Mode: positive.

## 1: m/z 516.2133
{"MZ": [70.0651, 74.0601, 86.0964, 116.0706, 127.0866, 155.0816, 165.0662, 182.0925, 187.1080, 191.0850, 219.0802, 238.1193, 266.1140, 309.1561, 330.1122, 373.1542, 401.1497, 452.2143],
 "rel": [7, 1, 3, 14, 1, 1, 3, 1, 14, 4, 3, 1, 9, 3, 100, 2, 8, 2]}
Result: Fragments with one fitting formula: 116.0706 C5H10NO2+, 70.0651 C4H8N+. Formula candidates: C29H30N3O6+, score 0.24. Eluted at 2.4 min.

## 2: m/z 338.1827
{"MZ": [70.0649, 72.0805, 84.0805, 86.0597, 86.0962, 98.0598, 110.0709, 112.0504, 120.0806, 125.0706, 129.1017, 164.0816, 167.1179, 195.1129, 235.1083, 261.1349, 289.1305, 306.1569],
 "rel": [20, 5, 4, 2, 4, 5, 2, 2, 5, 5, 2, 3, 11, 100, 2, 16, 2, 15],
 "ion": ["C4H8N+", "C4H10N+", "", "", "", "C5H8NO+", "", "", "C8H10N+", "C6H9N2O+", "", "", "C9H15N2O+ (loss of C6H9N3O3)", "C10H15N2O2+ (loss of C5H9N3O2)", "", "C13H17N4O2+ (loss of C2H7NO2)", "", "C14H20N5O3+ (loss of CH4O)"]}
Result: Ion C15H24N5O4+, likely [M+H]+ of C15H23N5O4; structure open. This scan alone may not settle the call. Estimated probability 0.72. Eluted at 2.4 min.
Possible structures for C15H23N5O4 [M+H]+ (probability): 0.17 Kyotorphin, N=C(N)NCCCC(NC(=O)C(N)Cc1ccc(O)cc1)C(=O)O | 0.13 Arginyltyrosine, N=C(N)NCCCC(N)C(=O)NC(Cc1ccc(O)cc1)C(=O)O | 0.70 not listed

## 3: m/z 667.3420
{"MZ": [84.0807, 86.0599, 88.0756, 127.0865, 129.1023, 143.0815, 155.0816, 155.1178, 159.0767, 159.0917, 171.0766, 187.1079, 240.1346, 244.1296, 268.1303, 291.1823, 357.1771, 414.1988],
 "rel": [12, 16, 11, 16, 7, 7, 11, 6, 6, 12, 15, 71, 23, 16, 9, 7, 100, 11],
 "ion": ["C5H10N+", "C4H8NO+", "C4H10NO+", "C6H11N2O+", "C6H13N2O+", "C6H11N2O2+", "C7H11N2O2+", "C8H15N2O+", "C6H11N2O3+", "C10H11N2+", "C7H11N2O3+", "C8H15N2O3+", "C11H18N3O3+", "", "C13H14N7+", "C15H23N4O2+", "", "C17H28N5O7+"]}
Result: Ion C29H47N8O10+, likely [M+H]+ of C29H46N8O10; structure open. Class: Polypeptides. This scan alone may not settle the call. Estimated probability 0.88. Eluted at 2.4 min.

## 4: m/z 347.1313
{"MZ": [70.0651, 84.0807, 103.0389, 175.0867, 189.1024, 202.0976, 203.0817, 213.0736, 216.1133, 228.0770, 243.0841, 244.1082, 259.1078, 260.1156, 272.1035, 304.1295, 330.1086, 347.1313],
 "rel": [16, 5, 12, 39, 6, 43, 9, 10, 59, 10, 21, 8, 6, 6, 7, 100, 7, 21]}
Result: Fragments with one fitting formula: 103.0389 C4H7O3+, 84.0807 C5H10N+, 70.0651 C4H8N+. Often a marker: 70.0651 (proline immonium); isomers are possible. Eluted at 2.4 min.

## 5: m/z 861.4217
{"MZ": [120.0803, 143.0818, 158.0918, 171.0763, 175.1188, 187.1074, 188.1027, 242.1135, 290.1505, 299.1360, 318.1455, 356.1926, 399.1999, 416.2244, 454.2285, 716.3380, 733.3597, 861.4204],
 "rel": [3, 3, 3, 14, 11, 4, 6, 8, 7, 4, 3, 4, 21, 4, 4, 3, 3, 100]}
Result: Fragments with one fitting formula: 171.0763 C7H11N2O3+, 143.0818 C6H11N2O2+, 120.0803 C8H10N+. Eluted at 2.4 min.

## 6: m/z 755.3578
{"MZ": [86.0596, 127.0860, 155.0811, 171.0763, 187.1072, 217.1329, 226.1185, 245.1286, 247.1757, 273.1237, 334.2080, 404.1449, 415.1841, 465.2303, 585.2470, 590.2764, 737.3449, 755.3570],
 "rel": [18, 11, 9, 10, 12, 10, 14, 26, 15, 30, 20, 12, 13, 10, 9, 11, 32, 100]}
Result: Precursor loses H2O to 737.3449. Fragments with one fitting formula: 171.0763 C7H11N2O3+, 155.0811 C7H11N2O2+, 86.0596 C4H8NO+. Eluted at 2.4 min.

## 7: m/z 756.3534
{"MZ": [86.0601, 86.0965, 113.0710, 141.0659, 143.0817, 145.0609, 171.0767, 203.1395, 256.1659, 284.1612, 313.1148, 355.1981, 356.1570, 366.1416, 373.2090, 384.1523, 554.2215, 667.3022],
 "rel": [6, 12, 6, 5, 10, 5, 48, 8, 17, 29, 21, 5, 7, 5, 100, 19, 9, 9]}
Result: Formula candidates: C40H47FN7O7+, score 0.83; C30H54N5O17+, score 0.14. Top candidate: [M+H]+ of C40H46FN7O7. Under C40H47FN7O7+: fragment formulas: 384.1523 C15H22N5O7+, 203.1395 C9H19N2O3+, 145.0609 C5H9N2O3+, 143.0817 C6H11N2O2+, 141.0659 C6H9N2O2+, 113.0710 C5H9N2O+, 86.0965 C5H12N+, 86.0601 C4H8NO+. Eluted at 2.5 min.

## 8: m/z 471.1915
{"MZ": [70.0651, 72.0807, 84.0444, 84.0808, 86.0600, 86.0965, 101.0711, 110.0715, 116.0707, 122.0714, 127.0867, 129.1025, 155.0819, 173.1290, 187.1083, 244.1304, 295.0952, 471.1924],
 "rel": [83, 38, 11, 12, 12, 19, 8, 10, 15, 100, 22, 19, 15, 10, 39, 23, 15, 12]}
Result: Fragments with one fitting formula: 173.1290 C8H17N2O2+, 155.0819 C7H11N2O2+, 129.1025 C6H13N2O+, 127.0867 C6H11N2O+, 122.0714 C6H8N3+, 116.0707 C5H10NO2+, 110.0715 C5H8N3+, 101.0711 C4H9N2O+, 86.0965 C5H12N+, 86.0600 C4H8NO+, 84.0808 C5H10N+, 84.0444 C4H6NO+, 72.0807 C4H10N+, 70.0651 C4H8N+. Often a marker: 86.0965 (leucine or isoleucine immonium), 70.0651 (proline immonium); isomers are possible. Formula candidates: C20H31N4O7S+, score 0.23. Eluted at 2.5 min.

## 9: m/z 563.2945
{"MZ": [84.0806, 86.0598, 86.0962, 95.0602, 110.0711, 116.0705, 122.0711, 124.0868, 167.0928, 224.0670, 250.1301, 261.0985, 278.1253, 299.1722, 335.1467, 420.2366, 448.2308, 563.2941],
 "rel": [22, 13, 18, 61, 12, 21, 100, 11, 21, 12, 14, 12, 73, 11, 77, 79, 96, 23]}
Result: Fragments with one fitting formula: 167.0928 C7H11N4O+, 124.0868 C6H10N3+, 122.0711 C6H8N3+, 116.0705 C5H10NO2+, 110.0711 C5H8N3+, 95.0602 C5H7N2+, 86.0962 C5H12N+, 86.0598 C4H8NO+, 84.0806 C5H10N+. Often a marker: 86.0962 (leucine or isoleucine immonium), 84.0806 (lysine or pipecolate immonium); isomers are possible. Eluted at 2.5 min.

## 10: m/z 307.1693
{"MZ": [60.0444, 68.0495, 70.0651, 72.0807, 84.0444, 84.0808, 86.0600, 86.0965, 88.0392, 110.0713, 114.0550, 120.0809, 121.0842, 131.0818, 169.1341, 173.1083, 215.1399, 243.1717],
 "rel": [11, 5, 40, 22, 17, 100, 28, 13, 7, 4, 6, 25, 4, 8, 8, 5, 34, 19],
 "ion": ["C2H6NO+", "C4H6N+", "C4H8N+", "C4H10N+", "C4H6NO+", "C5H10N+", "C4H8NO+", "C5H12N+", "C3H6NO2+", "", "C5H8NO2+ (loss of C8H19NO2S)", "C8H10N+ (loss of C5H17NO4S)", "", "C5H11N2O2+ (loss of C8H16O2S)", "C9H17N2O+ (loss of C4H10O3S)", "C11H13N2+ (loss of C2H14O4S)", "C10H19N2O3+ (loss of C3H8OS)", ""]}
Result: Best ion formula, uncertain: C13H27N2O4S+. Estimated probability 0.54. Eluted at 2.5 min.

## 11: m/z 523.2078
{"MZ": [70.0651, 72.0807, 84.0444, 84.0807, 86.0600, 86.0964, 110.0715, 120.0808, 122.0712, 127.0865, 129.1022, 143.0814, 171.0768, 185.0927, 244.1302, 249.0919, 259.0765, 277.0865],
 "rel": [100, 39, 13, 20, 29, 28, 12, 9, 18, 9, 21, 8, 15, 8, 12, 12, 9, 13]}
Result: Fragments with one fitting formula: 171.0768 C7H11N2O3+, 143.0814 C6H11N2O2+, 129.1022 C6H13N2O+, 127.0865 C6H11N2O+, 122.0712 C6H8N3+, 120.0808 C8H10N+, 110.0715 C5H8N3+, 86.0964 C5H12N+, 86.0600 C4H8NO+, 84.0807 C5H10N+, 84.0444 C4H6NO+, 72.0807 C4H10N+, 70.0651 C4H8N+. Often a marker: 86.0964 (leucine or isoleucine immonium), 84.0807 (lysine or pipecolate immonium), 70.0651 (proline immonium); isomers are possible. Formula candidates: C20H35N4O10S+, score 0.19. Eluted at 2.5 min.

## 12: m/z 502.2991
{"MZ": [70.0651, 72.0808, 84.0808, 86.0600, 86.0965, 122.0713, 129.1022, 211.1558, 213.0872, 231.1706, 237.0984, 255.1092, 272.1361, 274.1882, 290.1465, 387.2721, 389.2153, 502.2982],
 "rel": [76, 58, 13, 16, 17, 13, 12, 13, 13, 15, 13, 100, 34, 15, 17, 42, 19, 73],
 "ion": ["C4H8N+", "C4H10N+", "C5H10N+", "C4H8NO+", "C5H12N+", "C6H8N3+", "C6H13N2O+", "C10H19N4O+", "C9H13N2O4+", "C11H23N2O3+", "C10H13N4O3+", "C10H15N4O4+", "C10H18N5O4+", "C11H24N5O3+", "C10H20N5O5+", "C17H35N6O4+ (loss of C4H5NO3)", "C15H29N6O6+ (loss of C6H11NO)", "C21H40N7O7+ precursor"]}
Result: Best ion formula, uncertain: C21H40N7O7+. Estimated probability 0.53. Eluted at 2.6 min.

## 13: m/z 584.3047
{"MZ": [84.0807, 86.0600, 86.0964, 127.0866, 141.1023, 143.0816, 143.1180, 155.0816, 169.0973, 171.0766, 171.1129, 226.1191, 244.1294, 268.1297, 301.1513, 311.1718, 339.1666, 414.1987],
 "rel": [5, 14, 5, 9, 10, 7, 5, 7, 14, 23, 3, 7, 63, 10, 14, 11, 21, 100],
 "ion": ["C5H10N+", "C4H8NO+", "C5H12N+", "C6H11N2O+", "C7H13N2O+", "C6H11N2O2+", "C7H15N2O+", "C7H11N2O2+", "C8H13N2O2+", "C7H11N2O3+", "", "C10H16N3O3+", "C10H18N3O4+", "", "C12H21N4O5+", "C14H23N4O4+", "C15H23N4O5+", "C17H28N5O7+ (loss of C8H14N2O2)"]}
Result: Best ion formula, uncertain: C25H42N7O9+. Estimated probability 0.64. Eluted at 2.6 min.

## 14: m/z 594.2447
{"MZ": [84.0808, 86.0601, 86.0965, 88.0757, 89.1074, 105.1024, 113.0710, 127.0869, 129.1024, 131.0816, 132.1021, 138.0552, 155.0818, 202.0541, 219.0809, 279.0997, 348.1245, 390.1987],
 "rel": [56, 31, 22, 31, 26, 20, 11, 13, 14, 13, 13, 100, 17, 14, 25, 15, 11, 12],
 "ion": ["C5H10N+", "C4H8NO+", "C5H12N+", "C4H10NO+", "C4H13N2+", "C4H13N2O+", "C5H9N2O+", "C6H11N2O+", "C6H13N2O+", "C5H11N2O2+", "C6H14NO2+", "C7H8NO2+", "C7H11N2O2+", "C8H12NO3S+", "C16H11O+", "", "C9H22N3O11+", "C15H28N5O7+"]}
Result: Ion C23H40N5O11S+, likely [M+H]+ of C23H39N5O11S; structure open. This scan alone may not settle the call. Estimated probability 0.89. Eluted at 2.6 min.

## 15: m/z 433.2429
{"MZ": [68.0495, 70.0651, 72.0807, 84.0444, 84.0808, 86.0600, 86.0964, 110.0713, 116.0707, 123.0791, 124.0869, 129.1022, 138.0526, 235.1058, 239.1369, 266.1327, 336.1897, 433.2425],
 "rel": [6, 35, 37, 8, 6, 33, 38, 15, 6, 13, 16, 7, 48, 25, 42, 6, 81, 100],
 "ion": ["C4H6N+", "C4H8N+", "C4H10N+", "C4H6NO+", "C5H10N+", "C4H8NO+", "C5H12N+", "C5H8N3+", "C5H10NO2+", "C6H9N3+•", "C6H10N3+", "C6H13N2O+", "C5H9NNaO2+", "C10H16N2NaO3+ (loss of C10H18N2O2)", "C10H20N2NaO3+ (loss of C10H14N2O2)", "", "C15H27N3NaO4+ (loss of C5H7NO)", "C20H34N4NaO5+ precursor"]}
Result: Ion C20H34N4NaO5+, likely [M+Na]+ of C20H34N4O5; structure open. Class: Polypeptides. Estimated probability 0.90. Eluted at 2.6 min.
Possible structures for C20H34N4O5 [M+Na]+ (probability): 0.34 CC(C)C(N)C(=O)NC(C(=O)N1CCCC1C(=O)N1CCCC1C(=O)O)C(C)C | 0.66 not listed

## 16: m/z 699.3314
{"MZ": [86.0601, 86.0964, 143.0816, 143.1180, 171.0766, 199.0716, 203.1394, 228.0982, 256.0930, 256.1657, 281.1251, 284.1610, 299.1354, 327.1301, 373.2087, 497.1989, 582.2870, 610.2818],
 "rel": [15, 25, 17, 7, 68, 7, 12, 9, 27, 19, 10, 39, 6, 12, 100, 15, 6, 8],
 "ion": ["C4H8NO+", "C5H12N+", "C6H11N2O2+", "C7H15N2O+", "C7H11N2O3+", "C8H11N2O4+", "C9H19N2O3+", "C9H14N3O4+", "C10H14N3O5+", "C12H22N3O3+", "", "", "", "C13H19N4O6+", "", "C20H29N6O9+", "C25H40N7O9+ (loss of C4H7NO3)", "C26H40N7O10+ (loss of C3H7NO2)"]}
Result: Best ion formula, uncertain: C29H47N8O12+. This ion alone may not settle the call. Estimated probability 0.60. Eluted at 2.6 min.

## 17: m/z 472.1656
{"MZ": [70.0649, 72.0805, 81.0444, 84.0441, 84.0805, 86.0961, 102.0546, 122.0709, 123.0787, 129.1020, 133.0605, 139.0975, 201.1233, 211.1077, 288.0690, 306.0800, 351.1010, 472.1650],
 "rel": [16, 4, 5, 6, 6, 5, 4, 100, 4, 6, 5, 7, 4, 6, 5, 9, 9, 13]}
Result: Fragments with one fitting formula: 139.0975 C6H11N4+, 129.1020 C6H13N2O+, 122.0709 C6H8N3+, 86.0961 C5H12N+, 84.0805 C5H10N+, 84.0441 C4H6NO+, 70.0649 C4H8N+. Often a marker: 70.0649 (proline immonium); isomers are possible. Formula candidates: C22H26N5O5S+, score 0.34. Eluted at 2.6 min.

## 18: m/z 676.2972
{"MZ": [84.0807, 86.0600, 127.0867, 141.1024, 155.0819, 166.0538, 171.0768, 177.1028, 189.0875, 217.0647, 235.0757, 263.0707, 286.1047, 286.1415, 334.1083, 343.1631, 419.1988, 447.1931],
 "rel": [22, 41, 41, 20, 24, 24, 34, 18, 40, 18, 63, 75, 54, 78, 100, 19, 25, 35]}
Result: Fragments with one fitting formula: 171.0768 C7H11N2O3+, 155.0819 C7H11N2O2+, 141.1024 C7H13N2O+, 127.0867 C6H11N2O+, 86.0600 C4H8NO+, 84.0807 C5H10N+. Often a marker: 84.0807 (lysine or pipecolate immonium); isomers are possible. Eluted at 2.7 min.

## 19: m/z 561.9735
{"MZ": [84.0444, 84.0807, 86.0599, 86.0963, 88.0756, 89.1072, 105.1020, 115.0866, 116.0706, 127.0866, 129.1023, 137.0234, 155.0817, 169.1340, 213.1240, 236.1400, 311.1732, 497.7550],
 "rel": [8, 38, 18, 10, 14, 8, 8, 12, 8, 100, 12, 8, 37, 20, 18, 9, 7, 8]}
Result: Fragments with one fitting formula: 169.1340 C9H17N2O+, 155.0817 C7H11N2O2+, 129.1023 C6H13N2O+, 127.0866 C6H11N2O+, 116.0706 C5H10NO2+, 115.0866 C5H11N2O+, 105.1020 C4H13N2O+, 89.1072 C4H13N2+, 88.0756 C4H10NO+, 86.0963 C5H12N+, 86.0599 C4H8NO+, 84.0807 C5H10N+, 84.0444 C4H6NO+. Often a marker: 84.0807 (lysine or pipecolate immonium); isomers are possible. Eluted at 2.7 min.

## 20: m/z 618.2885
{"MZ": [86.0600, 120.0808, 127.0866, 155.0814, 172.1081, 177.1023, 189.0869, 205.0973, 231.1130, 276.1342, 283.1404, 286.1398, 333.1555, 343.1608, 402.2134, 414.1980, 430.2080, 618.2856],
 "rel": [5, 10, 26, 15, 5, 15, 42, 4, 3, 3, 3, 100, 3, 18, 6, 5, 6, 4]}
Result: Fragments with one fitting formula: 172.1081 C7H14N3O2+, 155.0814 C7H11N2O2+, 127.0866 C6H11N2O+, 120.0808 C8H10N+. Formula candidates: C27H44N3O13+, score 0.11. Eluted at 2.7 min.

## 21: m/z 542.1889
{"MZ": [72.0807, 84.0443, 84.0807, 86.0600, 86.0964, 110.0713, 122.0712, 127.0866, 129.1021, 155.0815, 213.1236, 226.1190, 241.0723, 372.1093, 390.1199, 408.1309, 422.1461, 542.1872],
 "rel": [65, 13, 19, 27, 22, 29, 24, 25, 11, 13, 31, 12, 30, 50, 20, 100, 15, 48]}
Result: Fragments with one fitting formula: 155.0815 C7H11N2O2+, 129.1021 C6H13N2O+, 127.0866 C6H11N2O+, 122.0712 C6H8N3+, 110.0713 C5H8N3+, 86.0964 C5H12N+, 86.0600 C4H8NO+, 84.0807 C5H10N+, 84.0443 C4H6NO+, 72.0807 C4H10N+. Often a marker: 110.0713 (histidine immonium), 86.0964 (leucine or isoleucine immonium), 84.0807 (lysine or pipecolate immonium); isomers are possible. Formula candidates: C25H28N5O9+, score 0.17. Eluted at 2.7 min.

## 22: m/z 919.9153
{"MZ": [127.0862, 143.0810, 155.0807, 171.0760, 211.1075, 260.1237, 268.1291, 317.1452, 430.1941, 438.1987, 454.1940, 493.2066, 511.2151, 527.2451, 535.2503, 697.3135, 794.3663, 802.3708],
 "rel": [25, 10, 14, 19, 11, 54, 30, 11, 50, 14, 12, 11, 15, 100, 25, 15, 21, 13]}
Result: Fragments with one fitting formula: 171.0760 C7H11N2O3+, 143.0810 C6H11N2O2+, 127.0862 C6H11N2O+. Eluted at 2.7 min.

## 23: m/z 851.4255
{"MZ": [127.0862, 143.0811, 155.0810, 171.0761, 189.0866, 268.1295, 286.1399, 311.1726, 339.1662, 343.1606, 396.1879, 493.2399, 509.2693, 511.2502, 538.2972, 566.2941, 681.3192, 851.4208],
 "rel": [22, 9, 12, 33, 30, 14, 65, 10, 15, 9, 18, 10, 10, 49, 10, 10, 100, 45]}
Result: Fragments with one fitting formula: 171.0761 C7H11N2O3+, 155.0810 C7H11N2O2+, 143.0811 C6H11N2O2+, 127.0862 C6H11N2O+. Eluted at 2.7 min.

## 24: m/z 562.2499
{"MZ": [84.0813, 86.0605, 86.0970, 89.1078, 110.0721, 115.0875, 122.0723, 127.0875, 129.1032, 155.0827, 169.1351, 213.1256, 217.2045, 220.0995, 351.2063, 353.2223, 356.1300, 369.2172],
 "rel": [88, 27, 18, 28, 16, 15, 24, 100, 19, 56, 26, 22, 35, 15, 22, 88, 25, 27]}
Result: Fragments with one fitting formula: 89.1078 C4H13N2+, 86.0970 C5H12N+, 86.0605 C4H8NO+, 84.0813 C5H10N+. Often a marker: 86.0970 (leucine or isoleucine immonium), 84.0813 (lysine or pipecolate immonium); isomers are possible. Eluted at 2.8 min.

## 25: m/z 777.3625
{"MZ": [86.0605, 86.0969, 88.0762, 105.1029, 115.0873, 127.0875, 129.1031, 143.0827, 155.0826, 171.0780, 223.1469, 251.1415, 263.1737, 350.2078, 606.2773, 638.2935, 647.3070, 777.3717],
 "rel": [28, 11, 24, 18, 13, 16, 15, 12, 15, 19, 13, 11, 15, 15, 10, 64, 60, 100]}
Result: Fragments with one fitting formula: 88.0762 C4H10NO+, 86.0969 C5H12N+, 86.0605 C4H8NO+. Often a marker: 86.0969 (leucine or isoleucine immonium); isomers are possible. Eluted at 2.8 min.

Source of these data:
Source: Burkholderia
MS platform: Orbitrap ID-X
Preparation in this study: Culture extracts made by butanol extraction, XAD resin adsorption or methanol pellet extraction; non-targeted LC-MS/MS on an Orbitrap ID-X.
Run details: extract: XAD resin; method: Orbitrap ID-X LC-MS/MS; medium: M9
Dataset: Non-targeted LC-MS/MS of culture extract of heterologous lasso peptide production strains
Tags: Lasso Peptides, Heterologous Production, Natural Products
